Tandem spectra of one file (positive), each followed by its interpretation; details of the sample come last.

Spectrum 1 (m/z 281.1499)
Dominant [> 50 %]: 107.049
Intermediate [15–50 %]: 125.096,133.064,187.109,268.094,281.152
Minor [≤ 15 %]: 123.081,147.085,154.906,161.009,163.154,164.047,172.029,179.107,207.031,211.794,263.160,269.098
Ion formula probably C14H21N2O4+. This spectrum alone may not be enough to confirm it. RT 3.0 min.

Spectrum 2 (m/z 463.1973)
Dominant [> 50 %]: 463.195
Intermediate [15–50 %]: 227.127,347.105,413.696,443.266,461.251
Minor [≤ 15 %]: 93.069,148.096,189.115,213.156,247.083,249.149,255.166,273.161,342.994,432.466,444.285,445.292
By mass alone: 148.096 C6H14NO3+, 93.069 C7H9+. RT 4.7 min.

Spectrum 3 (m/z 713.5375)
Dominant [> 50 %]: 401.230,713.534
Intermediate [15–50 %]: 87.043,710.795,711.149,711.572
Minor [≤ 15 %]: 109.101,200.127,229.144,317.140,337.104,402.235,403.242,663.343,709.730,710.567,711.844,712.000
By mass alone: 109.101 C8H13+, 87.043 C4H7O2+. RT 10.1 min.

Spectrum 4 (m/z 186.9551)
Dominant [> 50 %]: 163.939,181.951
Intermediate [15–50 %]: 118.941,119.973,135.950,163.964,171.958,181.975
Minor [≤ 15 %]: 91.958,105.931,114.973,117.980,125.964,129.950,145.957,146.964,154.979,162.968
Reads as inorganic or metal-containing ion. (p = 0.65). RT 11.2 min.

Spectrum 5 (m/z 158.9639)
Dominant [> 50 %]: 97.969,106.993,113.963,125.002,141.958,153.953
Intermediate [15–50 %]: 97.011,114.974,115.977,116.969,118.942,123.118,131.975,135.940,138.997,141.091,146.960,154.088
Reads as inorganic or metal-containing ion. (p = 0.65). RT 12.1 min.

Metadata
Source: Homo sapiens
Mass spectrometer: maXis
Material: feces
Title: Danone fermentation study
Accession: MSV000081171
